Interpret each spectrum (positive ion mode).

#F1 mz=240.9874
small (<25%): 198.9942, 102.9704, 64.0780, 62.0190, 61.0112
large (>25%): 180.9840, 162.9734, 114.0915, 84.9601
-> Reads as inorganic or metal-containing ion. Observed at 1.3 min.

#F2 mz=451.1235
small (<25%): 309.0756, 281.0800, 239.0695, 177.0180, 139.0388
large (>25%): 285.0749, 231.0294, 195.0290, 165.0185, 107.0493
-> Low-mass fragments fit 139.0388 C7H7O3+, 107.0493 C7H7O+. Observed at 1.3 min.

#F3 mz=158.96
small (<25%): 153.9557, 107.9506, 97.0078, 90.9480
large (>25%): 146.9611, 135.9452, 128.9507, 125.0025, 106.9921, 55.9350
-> Reads as inorganic or metal-containing ion. Observed at 1.4 min.

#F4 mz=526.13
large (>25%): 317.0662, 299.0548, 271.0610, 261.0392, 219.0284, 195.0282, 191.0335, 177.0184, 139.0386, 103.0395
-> Low-mass fragments fit 103.0395 C4H7O3+. Observed at 1.4 min.

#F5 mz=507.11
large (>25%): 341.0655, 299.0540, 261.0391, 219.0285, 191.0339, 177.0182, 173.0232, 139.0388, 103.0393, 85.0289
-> Low-mass fragments fit 139.0388 C7H7O3+, 103.0393 C4H7O3+, 85.0289 C4H5O2+. Observed at 1.4 min.

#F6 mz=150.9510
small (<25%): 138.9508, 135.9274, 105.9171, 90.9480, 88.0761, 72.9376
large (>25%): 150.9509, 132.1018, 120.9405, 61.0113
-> Reads as inorganic or metal-containing ion. This scan alone may not settle the call. Observed at 1.4 min.

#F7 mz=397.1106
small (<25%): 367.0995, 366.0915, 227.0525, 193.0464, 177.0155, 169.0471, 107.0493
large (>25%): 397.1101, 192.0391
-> Unknown. Observed at 1.4 min.

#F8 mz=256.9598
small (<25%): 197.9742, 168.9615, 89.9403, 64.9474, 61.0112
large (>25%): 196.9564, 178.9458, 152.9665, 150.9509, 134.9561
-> Reads as inorganic or metal-containing ion. Observed at 1.4 min.

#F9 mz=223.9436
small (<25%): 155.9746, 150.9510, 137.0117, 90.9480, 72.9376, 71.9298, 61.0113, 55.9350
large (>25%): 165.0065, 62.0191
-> Reads as inorganic or metal-containing ion. Observed at 1.4 min.

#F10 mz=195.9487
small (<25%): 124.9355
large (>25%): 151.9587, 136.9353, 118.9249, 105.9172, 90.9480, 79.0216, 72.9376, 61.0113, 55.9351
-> Reads as inorganic or metal-containing ion. Observed at 1.4 min.

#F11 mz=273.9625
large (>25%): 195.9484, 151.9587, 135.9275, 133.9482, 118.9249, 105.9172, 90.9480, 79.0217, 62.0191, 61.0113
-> Reads as inorganic or metal-containing ion. Observed at 1.4 min.

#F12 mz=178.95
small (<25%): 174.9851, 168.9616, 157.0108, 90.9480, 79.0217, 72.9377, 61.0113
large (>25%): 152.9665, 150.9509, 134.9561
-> Reads as inorganic or metal-containing ion. Observed at 1.4 min.

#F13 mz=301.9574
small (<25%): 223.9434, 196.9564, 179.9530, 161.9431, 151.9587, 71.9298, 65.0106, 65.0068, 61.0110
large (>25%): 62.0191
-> Reads as inorganic or metal-containing ion. Observed at 1.4 min.

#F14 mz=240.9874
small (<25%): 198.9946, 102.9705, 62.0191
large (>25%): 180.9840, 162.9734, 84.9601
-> Reads as inorganic or metal-containing ion. Observed at 1.4 min.

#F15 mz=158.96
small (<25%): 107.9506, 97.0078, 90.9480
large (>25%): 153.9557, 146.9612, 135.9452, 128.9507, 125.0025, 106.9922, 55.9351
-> Reads as inorganic or metal-containing ion. Observed at 1.4 min.

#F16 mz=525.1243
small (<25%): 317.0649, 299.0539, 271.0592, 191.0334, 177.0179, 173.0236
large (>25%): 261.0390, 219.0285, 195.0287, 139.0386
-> No confident match or formula. Observed at 1.4 min.

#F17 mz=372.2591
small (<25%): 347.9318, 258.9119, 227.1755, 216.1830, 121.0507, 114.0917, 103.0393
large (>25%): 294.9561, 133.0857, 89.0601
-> Low-mass fragments fit 114.0917 C6H12NO+, 103.0393 C4H7O3+, 89.0601 C4H9O2+. Observed at 1.4 min.

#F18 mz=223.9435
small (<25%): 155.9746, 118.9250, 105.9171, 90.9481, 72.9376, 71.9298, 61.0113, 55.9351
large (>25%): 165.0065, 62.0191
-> Reads as inorganic or metal-containing ion. Observed at 1.4 min.

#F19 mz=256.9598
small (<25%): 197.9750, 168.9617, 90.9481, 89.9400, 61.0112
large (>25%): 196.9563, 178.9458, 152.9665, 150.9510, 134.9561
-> Reads as inorganic or metal-containing ion. Observed at 1.4 min.

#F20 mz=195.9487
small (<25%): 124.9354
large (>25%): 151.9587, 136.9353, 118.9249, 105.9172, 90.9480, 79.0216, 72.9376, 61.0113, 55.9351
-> Reads as inorganic or metal-containing ion. Observed at 1.4 min.

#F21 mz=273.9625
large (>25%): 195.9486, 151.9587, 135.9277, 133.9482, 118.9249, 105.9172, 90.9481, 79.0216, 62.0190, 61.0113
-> Reads as inorganic or metal-containing ion. Observed at 1.4 min.

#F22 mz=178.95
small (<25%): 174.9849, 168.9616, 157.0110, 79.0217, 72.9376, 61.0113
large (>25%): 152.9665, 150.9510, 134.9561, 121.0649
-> Reads as inorganic or metal-containing ion. Observed at 1.5 min.

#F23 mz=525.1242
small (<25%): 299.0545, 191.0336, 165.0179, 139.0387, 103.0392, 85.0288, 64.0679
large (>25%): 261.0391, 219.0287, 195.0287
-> Low-mass fragments fit 139.0387 C7H7O3+, 103.0392 C4H7O3+, 85.0288 C4H5O2+. Observed at 1.5 min.

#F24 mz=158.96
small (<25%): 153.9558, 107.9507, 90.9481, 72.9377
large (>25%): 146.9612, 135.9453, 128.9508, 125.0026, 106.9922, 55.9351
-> Reads as inorganic or metal-containing ion. Observed at 1.5 min.

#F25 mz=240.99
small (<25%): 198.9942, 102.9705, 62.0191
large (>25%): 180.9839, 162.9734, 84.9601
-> Reads as inorganic or metal-containing ion. Observed at 1.5 min.

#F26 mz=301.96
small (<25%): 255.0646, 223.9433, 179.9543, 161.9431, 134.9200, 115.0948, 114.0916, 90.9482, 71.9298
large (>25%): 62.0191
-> Reads as inorganic or metal-containing ion. This scan alone may not settle the call. Observed at 1.5 min.

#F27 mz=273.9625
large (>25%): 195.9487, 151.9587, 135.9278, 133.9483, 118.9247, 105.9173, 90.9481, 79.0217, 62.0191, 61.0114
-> Reads as inorganic or metal-containing ion. Observed at 1.5 min.

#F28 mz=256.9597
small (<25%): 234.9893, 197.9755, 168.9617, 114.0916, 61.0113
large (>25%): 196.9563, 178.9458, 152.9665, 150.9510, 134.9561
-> Reads as inorganic or metal-containing ion. Observed at 1.5 min.

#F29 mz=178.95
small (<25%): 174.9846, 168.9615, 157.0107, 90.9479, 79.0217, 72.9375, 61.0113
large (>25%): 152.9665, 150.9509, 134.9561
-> Reads as inorganic or metal-containing ion. Observed at 1.5 min.

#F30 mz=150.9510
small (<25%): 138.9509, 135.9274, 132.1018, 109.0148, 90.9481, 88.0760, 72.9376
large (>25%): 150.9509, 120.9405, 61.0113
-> No annotation. Observed at 1.5 min.

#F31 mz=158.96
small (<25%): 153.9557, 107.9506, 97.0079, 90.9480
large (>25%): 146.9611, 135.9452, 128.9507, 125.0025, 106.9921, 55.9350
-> Reads as inorganic or metal-containing ion. Observed at 1.5 min.

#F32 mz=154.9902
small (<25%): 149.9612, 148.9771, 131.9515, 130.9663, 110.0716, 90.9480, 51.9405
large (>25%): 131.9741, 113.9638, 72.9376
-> Reads as inorganic or metal-containing ion. Observed at 1.5 min.

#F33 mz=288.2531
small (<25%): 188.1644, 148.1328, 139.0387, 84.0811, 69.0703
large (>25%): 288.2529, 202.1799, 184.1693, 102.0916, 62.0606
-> Low-mass fragments fit 148.1328 C7H18NO2+, 102.0916 C5H12NO+, 84.0811 C5H10N+, 69.0703 C5H9+, 62.0606 C2H8NO+. Observed at 1.5 min.

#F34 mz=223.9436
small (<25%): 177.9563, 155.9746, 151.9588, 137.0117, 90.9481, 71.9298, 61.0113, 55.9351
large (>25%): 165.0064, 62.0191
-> Reads as inorganic or metal-containing ion. Observed at 1.6 min.

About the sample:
Source: Euphorbiaceae
Mass spectrometer: Q-Exactive Plus
Preparation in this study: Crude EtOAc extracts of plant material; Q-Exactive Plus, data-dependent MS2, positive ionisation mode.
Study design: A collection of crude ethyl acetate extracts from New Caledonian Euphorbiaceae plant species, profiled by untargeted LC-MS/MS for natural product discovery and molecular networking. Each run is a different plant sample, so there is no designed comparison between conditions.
Run details: material: plant crude extract; extract: ethyl acetate; setting: New Caledonia; method: Q-Exactive Plus, ddMS2, positive mode
Study: New Caledonian Euphorbiaceae part1
Tags: euphorbiaceae, new-caledonia
Repository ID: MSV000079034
